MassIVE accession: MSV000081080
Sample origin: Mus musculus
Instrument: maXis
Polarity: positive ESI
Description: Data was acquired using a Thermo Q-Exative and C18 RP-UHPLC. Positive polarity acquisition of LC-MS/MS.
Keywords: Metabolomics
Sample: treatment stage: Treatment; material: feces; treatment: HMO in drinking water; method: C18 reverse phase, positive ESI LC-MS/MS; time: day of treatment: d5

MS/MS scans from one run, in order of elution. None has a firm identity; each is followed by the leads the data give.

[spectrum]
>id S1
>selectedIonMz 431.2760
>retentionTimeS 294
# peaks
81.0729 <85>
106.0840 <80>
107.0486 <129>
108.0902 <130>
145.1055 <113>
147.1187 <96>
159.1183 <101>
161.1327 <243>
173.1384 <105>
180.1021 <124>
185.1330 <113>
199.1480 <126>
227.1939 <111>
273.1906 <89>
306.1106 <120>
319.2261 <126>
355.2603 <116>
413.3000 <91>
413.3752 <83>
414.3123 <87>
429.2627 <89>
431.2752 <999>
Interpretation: Ion formula probably C24H40NaO5+.

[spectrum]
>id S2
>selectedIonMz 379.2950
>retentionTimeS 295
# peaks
95.0868 <247> C7H11+
135.0806 <284> C9H11O+
147.0813 <247> C10H11O+
157.1028 <364>
159.1164 <236> C12H15+
161.0962 <234> C11H13O+
163.0758 <596> C10H11O2+
171.1156 <239>
175.0752 <607> C11H11O2+
175.1119 <422> C12H15O+
185.1294 <300> C9H17N2O2+
189.0915 <275> C12H13O2+
203.1058 <231>
227.1802 <283>
245.1906 <681> C17H25O+
255.1716 <392> C13H23N2O3+
273.1826 <341>
344.2570 <999>
345.2596 <239>
348.2913 <320>
361.2832 <763>
379.2939 <965> C22H39N2O3+ precursor
Interpretation: Ion formula probably C22H39N2O3+. (p = 0.54)

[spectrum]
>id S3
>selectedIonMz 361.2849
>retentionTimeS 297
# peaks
119.0865 <630> C9H11+
129.0706 <509> C10H9+
133.0644 <495> C9H9O+
135.0811 <596> C9H11O+
143.0864 <343> C11H11+
147.0807 <905> C10H11O+
151.0748 <372> C9H11O2+
157.1023 <413> C12H13+
161.0951 <331>
163.0765 <408> C10H11O2+
164.0725 <468>
175.0751 <824> C11H11O2+
175.1127 <420> C12H15O+
189.0922 <322> C12H13O2+
197.1286 <302> C10H17N2O2+
227.1792 <313> C17H23+
245.1922 <439> C17H25O+
324.2876 <999>
325.2930 <356>
341.3145 <651>
344.2596 <429> C22H34NO2+ loss of NH3
361.2843 <512> C22H37N2O2+ precursor
Interpretation: Ion formula C22H37N2O2+; adduct and structure open. A better scan would help confirm this. (p = 0.91)

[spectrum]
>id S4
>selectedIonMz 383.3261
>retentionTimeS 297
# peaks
81.0730 <86>
109.1032 <112>
119.0856 <164> C9H11+
121.1000 <96>
131.0828 <142> C5H11N2O2+
135.1181 <113> C10H15+
151.1107 <95>
161.0961 <113> C11H13O+
161.1320 <99> C12H17+
173.1350 <117>
206.1502 <97>
247.2061 <150>
331.2202 <135>
331.2755 <106> C21H35N2O+ loss of CH8O2
345.2898 <97>
348.2892 <999> C22H38NO2+ loss of H2O + NH3
349.2984 <240> C22H39NO2+•
365.3136 <297>
366.3149 <89>
381.2366 <90>
381.2570 <145>
381.3076 <93>
Interpretation: Likely formula C22H42N2O3 ([M+H]+, ion C22H43N2O3+). A better scan would help confirm this. (p = 0.79)

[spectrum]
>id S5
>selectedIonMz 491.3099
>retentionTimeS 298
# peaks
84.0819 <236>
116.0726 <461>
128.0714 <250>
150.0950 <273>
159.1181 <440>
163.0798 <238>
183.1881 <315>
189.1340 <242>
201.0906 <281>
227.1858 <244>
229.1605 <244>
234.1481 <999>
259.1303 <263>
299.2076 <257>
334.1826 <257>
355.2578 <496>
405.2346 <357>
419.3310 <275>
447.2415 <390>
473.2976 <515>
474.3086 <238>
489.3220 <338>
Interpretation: Ion formula probably C27H43N2O6+. A better scan would help confirm this.

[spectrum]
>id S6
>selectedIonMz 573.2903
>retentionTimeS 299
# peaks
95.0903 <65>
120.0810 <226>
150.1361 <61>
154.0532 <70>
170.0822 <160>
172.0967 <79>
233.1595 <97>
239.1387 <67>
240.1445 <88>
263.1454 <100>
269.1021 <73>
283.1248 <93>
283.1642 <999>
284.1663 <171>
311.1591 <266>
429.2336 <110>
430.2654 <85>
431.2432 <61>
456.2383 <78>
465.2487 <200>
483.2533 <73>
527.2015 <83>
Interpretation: Small ions: 170.0822 C8H12NO3+, 120.0810 C8H10N+. Often a marker: 120.0810 (phenylalanine immonium); isomers are possible.

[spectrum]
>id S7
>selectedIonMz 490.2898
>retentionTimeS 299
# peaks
86.0952 <173>
91.0566 <106>
116.0704 <254> C5H10NO2+
158.0953 <103>
158.1172 <157> C8H16NO2+
169.1366 <148>
174.0920 <337> C11H12NO+
175.0927 <105>
186.0952 <123>
203.0802 <112>
234.1487 <999> C14H20NO2+
235.1522 <333>
243.1502 <186> C15H19N2O+
259.1808 <121> C16H23N2O+
262.1423 <284>
269.1622 <135> C14H23NO4+•
287.1740 <376>
289.1530 <326>
333.1794 <880>
334.1825 <159>
473.2977 <114>
481.2476 <119>
Interpretation: Ion formula probably C26H40N3O6+. (p = 0.77)

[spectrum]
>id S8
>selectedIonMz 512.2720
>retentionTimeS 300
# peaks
112.1114 <91> C7H14N+
130.0631 <83> C7H9NNa+
131.0694 <106>
152.0802 <128> C5H11N3NaO+
220.1434 <143> C10H19N3NaO+
221.1495 <84> C9H21N2O4+
259.1809 <352> C16H23N2O+
287.1733 <201> C15H24N2NaO2+
302.1368 <89>
313.1530 <141> C16H22N2NaO3+
355.2605 <82>
369.2110 <150>
413.2651 <999>
414.2717 <361> C22H37N3NaO3+ loss of C4H2O3
415.2227 <494>
429.2256 <136>
441.3107 <152>
443.3193 <87>
447.2390 <154>
465.2518 <164>
483.2635 <135>
512.2721 <729> C26H39N3NaO6+ precursor
Interpretation: Ion formula probably C26H39N3NaO6+. This ion alone may not settle the call. (p = 0.63)

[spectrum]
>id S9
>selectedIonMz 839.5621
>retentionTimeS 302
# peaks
113.0817 <48>
120.0839 <54>
129.0698 <54> C10H9+
131.0717 <56> C6H11O3+
251.1309 <52>
253.1593 <112> C18H21O+
263.1377 <132>
276.3079 <54>
413.2672 <71>
428.2495 <49>
429.2609 <63>
431.2767 <999>
432.2811 <170>
433.1876 <54> C23H29O8+
433.2758 <83>
456.2517 <52>
479.1761 <91>
540.2805 <60>
585.2694 <48> C30H42NaO10+
593.4157 <61> C36H58NaO5+
639.7446 <48>
688.3987 <60>
Interpretation: Ion formula probably C48H80NaO10+. (p = 0.88)

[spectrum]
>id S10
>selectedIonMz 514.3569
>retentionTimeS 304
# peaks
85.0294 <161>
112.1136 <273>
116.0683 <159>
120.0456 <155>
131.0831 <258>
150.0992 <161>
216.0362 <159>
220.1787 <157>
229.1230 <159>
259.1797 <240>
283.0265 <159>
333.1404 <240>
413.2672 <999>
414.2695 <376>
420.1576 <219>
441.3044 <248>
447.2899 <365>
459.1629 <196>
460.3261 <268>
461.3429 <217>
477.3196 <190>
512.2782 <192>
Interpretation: Losses from the precursor: 3 H2O to 460.3261. Small ions: 85.0294 C4H5O2+.

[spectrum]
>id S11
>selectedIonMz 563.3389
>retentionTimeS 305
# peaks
90.9738 <67>
102.0565 <66>
120.0761 <55> C3H10N3O2+
153.1097 <64>
187.1815 <62> C10H23N2O+
197.1371 <56> C7H18N4NaO+
218.0717 <64> C14H8N3+
264.0711 <69>
268.1832 <104>
295.2559 <59>
325.8333 <58>
379.4584 <58>
386.2773 <76> C21H37N3NaO2+
463.2400 <69> C22H36N2NaO7+
491.3187 <500> C24H44N4NaO5+ loss of C3H4O2
492.3197 <76>
493.3261 <80>
509.2688 <58>
540.0286 <56>
561.3607 <86>
561.4130 <103>
563.3392 <999> C27H48N4NaO7+ precursor
Interpretation: Ion formula probably C27H48N4NaO7+. A better scan would help confirm this. (p = 0.75)

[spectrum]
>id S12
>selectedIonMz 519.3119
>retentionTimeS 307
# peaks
116.0707 <39>
119.0458 <58>
173.1278 <38>
185.1347 <43>
203.1406 <38>
311.2189 <48> C16H32NaO4+
335.1916 <37>
337.2491 <41>
350.3068 <70>
353.1998 <43>
389.2504 <48> C18H38NaO7+
413.2906 <43>
445.2747 <76>
445.3423 <43>
446.2805 <51>
446.3418 <36>
447.2925 <819> C21H44NaO8+ loss of C3H4O2
448.2947 <181>
463.3528 <68>
517.2944 <119>
517.3416 <160>
519.3137 <999> C24H48NaO10+ precursor
Interpretation: Likely formula C24H48O10 ([M+Na]+, ion C24H48NaO10+). A better scan would help confirm this. (p = 0.76).
Ranked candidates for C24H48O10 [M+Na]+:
  CC(O)COC(C)COC(C)COC(C)COC(C)COC(C)COC(C)COCCC(=O)O: 16%
  CC(O)COC(C)COC(C)COC(C)COC(C)COC(C)COC(C)COC(C)C(=O)O (in silico): 3%
  something else: 81%

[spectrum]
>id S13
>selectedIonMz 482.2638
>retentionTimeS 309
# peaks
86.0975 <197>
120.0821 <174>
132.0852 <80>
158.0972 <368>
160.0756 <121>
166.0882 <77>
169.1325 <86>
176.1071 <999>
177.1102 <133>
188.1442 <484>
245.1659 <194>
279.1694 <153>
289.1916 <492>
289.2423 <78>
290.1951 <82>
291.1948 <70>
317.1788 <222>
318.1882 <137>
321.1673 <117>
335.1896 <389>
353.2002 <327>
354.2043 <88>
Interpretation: Tentative formulas, best first: C27H36N3O5+ (94% of fragment height). Small ions: 158.0972 C11H12N+, 120.0821 C8H10N+, 86.0975 C5H12N+. Often a marker: 120.0821 (phenylalanine immonium), 86.0975 (leucine or isoleucine immonium); isomers are possible.

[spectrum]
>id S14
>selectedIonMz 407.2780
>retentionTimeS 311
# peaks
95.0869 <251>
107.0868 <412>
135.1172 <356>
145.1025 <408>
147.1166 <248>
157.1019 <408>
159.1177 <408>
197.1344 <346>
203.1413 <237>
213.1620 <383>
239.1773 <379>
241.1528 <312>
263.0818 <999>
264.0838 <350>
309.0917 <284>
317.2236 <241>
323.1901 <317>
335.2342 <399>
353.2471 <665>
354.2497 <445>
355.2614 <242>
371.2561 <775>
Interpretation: Ion formula C24H39O5+; adduct and structure open.

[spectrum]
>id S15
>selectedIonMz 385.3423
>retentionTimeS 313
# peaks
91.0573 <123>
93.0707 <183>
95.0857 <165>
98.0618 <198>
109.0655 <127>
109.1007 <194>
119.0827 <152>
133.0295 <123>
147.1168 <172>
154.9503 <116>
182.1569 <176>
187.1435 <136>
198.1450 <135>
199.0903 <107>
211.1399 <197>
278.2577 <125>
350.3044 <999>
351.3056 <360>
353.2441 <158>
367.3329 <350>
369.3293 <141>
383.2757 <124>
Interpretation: Ion formula probably C22H45N2O3+.
